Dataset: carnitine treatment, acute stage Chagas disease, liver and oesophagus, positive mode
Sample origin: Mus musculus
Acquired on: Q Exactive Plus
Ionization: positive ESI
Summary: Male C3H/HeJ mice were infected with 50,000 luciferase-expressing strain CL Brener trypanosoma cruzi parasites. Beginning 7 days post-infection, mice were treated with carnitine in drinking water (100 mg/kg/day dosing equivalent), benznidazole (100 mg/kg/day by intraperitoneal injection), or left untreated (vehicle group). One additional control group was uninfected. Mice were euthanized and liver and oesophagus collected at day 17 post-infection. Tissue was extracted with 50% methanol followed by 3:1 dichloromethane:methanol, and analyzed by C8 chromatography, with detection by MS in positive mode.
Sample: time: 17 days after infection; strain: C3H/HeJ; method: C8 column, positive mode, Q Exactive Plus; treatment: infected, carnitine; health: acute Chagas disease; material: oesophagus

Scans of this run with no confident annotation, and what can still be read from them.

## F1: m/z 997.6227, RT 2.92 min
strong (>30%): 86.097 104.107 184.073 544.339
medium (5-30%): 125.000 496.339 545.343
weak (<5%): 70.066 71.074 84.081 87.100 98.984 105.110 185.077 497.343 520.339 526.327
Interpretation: Fragments with one fitting formula: 104.107 C5H14NO+, 86.097 C5H12N+. No formula scored well. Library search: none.

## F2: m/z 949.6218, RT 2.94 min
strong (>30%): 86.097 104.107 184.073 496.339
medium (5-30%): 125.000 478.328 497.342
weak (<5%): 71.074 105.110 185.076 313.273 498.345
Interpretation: Fragments with one fitting formula: 104.107 C5H14NO+, 86.097 C5H12N+. No formula scored well. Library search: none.

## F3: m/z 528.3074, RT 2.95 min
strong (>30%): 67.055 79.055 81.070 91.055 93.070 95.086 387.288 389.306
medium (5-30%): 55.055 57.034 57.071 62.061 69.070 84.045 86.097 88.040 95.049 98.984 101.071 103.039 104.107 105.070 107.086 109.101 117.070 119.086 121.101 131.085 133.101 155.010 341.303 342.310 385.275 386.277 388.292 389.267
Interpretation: The ion is C27H47NO7P+. This scan alone may not settle the call.
Assigned peaks: 55.055 C4H7+; 57.034 C3H5O+; 57.071 C4H9+; 62.061 C2H8NO+; 67.055 C5H7+; 69.070 C5H9+; 79.055 C6H7+; 81.070 C6H9+; 84.045 C4H6NO+; 86.097 C5H12N+; 88.040 C3H6NO2+; 91.055 C7H7+; 93.070 C7H9+; 95.049 C6H7O+; 95.086 C7H11+; 98.984 H4O4P+; 103.039 C4H7O3+; 104.107 C5H14NO+; 105.070 C8H9+; 107.086 C8H11+; 109.101 C8H13+; 117.070 C9H9+; 119.086 C9H11+; 121.101 C9H13+; 131.085 C10H11+; 133.101 C10H13+; 155.010 C3H8O5P+; 385.275 C25H37O3+; 387.288 C25H39O3+; 389.306 C25H41O3+

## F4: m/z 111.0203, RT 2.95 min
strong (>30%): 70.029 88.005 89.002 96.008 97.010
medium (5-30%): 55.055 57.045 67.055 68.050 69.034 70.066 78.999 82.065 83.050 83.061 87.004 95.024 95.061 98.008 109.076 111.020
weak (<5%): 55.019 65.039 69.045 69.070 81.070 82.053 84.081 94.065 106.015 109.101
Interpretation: Fragments with one fitting formula: 96.008 C4H2NO2+, 95.024 C4H3N2O+. No formula scored well. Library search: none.

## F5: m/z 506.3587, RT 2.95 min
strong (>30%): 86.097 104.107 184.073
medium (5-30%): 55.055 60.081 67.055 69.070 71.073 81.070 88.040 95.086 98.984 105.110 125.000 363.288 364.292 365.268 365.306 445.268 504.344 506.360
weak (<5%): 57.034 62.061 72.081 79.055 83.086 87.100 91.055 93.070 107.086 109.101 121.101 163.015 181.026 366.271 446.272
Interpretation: Ion C26H53NO6P+, likely [M+H]+ of C26H52NO6P; structure open.
Assigned peaks: 55.055 C4H7+; 60.081 C3H10N+; 67.055 C5H7+; 69.070 C5H9+; 81.070 C6H9+; 86.097 C5H12N+; 88.040 C3H6NO2+; 93.070 C7H9+; 95.086 C7H11+; 98.984 H4O4P+; 104.107 C5H14NO+; 125.000 C2H6O4P+; 163.015 C5H8O4P+; 184.073 C5H15NO4P+; 365.306 C23H41O3+; 506.360 C26H53NO6P+ precursor

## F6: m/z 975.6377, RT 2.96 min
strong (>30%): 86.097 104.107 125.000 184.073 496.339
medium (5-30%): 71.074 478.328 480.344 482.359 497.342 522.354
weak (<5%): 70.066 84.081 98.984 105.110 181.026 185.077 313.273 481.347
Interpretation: Fragments with one fitting formula: 104.107 C5H14NO+, 86.097 C5H12N+. No formula scored well. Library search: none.

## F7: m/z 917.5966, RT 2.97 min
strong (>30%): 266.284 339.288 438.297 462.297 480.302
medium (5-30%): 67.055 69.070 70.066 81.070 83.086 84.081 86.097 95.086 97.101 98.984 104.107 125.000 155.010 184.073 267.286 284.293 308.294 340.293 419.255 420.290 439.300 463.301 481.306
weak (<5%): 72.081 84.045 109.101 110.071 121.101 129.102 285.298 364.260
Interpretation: Fragments with one fitting formula: 104.107 C5H14NO+, 97.101 C7H13+, 95.086 C7H11+, 86.097 C5H12N+, 84.081 C5H10N+, 83.086 C6H11+, 81.070 C6H9+, 70.066 C4H8N+, 69.070 C5H9+, 67.055 C5H7+. No formula scored well. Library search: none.

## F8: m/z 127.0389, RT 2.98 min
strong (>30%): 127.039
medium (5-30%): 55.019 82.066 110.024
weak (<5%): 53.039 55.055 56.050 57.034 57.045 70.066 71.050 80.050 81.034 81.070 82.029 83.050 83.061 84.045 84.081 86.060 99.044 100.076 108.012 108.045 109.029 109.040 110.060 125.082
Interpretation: Ion formula probably C6H7O3+.

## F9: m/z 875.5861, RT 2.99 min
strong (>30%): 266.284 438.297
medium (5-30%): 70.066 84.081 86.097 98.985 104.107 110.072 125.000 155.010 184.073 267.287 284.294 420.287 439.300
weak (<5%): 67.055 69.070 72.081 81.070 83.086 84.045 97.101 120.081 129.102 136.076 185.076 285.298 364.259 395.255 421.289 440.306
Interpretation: Ion formula probably C42H89N2O12P2+.
Assigned peaks: 70.066 C4H8N+; 84.081 C5H10N+; 86.097 C5H12N+; 98.985 H4O4P+; 104.107 C5H14NO+; 125.000 C2H6O4P+; 129.102 C6H13N2O+; 184.073 C5H15NO4P+; 266.284 C18H36N+; 284.294 C18H38NO+; 420.287 C21H43NO5P+; 438.297 C21H45NO6P+

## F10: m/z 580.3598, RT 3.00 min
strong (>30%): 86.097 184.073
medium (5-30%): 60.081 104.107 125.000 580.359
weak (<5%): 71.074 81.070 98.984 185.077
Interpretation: Ion C28H55NO9P+, likely [M+H]+ of C28H54NO9P; structure open.
Assigned peaks: 60.081 C3H10N+; 86.097 C5H12N+; 98.984 H4O4P+; 104.107 C5H14NO+; 125.000 C2H6O4P+; 184.073 C5H15NO4P+; 580.359 C28H55NO9P+ precursor

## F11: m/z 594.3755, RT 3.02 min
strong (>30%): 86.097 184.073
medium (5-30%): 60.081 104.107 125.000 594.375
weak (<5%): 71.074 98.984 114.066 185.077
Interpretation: Probably PC 21:1;O, C29H57NO9P, as [M]+.
Assigned peaks: 60.081 C3H10N+; 86.097 C5H12N+; 104.107 C5H14NO+; 125.000 C2H6O4P+; 184.073 C5H15NO4P+; 594.375 C29H57NO9P+ precursor

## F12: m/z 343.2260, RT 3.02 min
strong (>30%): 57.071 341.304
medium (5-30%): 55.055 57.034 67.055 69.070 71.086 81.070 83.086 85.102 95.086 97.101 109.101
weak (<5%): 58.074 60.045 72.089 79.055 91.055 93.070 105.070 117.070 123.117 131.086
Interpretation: The ion is C22H31O3+.
Assigned peaks: 55.055 C4H7+; 57.034 C3H5O+; 57.071 C4H9+; 67.055 C5H7+; 69.070 C5H9+; 71.086 C5H11+; 79.055 C6H7+; 81.070 C6H9+; 83.086 C6H11+; 85.102 C6H13+; 95.086 C7H11+; 97.101 C7H13+; 109.101 C8H13+

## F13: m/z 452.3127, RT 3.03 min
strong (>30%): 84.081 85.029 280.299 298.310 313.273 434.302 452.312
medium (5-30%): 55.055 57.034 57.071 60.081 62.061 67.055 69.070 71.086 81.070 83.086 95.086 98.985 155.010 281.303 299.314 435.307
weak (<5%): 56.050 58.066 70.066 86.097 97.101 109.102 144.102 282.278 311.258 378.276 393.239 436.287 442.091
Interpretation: Probably CAR 17:0, C24H47NO4, as [M+K]+. This ion alone may not settle the call.
Assigned peaks: 55.055 C4H7+; 57.034 C3H5O+; 57.071 C4H9+; 58.066 C3H8N+; 60.081 C3H10N+; 62.061 C2H8NO+; 67.055 C5H7+; 69.070 C5H9+; 71.086 C5H11+; 81.070 C6H9+; 83.086 C6H11+; 84.081 C5H10N+; 85.029 C4H5O2+; 95.086 C7H11+; 97.101 C7H13+; 98.985 C2H4KO2+; 144.102 C7H14NO2+; 280.299 C19H38N+; 298.310 C19H40NO+; 313.273 C19H37O3+; 378.276 C21H41KNO2+ (loss of C3H6O2); 393.239 C21H38KO4+ (loss of C3H9N); 452.312 C24H47KNO4+ precursor

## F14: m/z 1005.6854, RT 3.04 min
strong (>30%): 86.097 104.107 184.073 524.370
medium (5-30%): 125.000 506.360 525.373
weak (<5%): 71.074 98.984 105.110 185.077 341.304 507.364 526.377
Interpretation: Fragments with one fitting formula: 104.107 C5H14NO+, 86.097 C5H12N+. No formula scored well. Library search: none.

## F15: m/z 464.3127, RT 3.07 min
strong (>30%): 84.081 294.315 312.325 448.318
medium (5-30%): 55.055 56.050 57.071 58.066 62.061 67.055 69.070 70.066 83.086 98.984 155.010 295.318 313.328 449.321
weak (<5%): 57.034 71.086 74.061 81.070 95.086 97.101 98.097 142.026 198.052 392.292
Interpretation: Probably LPE O-18:2, C23H46NO6P, as [M+H]+.
Assigned peaks: 55.055 C4H7+; 56.050 C3H6N+; 57.071 C4H9+; 58.066 C3H8N+; 62.061 C2H8NO+; 67.055 C5H7+; 69.070 C5H9+; 70.066 C4H8N+; 83.086 C6H11+; 84.081 C5H10N+; 95.086 C7H11+; 97.101 C7H13+; 98.097 C6H12N+; 98.984 H4O4P+; 155.010 C3H8O5P+; 294.315 C20H40N+; 312.325 C20H42NO+; 392.292 C20H43NO4P+ (loss of C3H4O2)
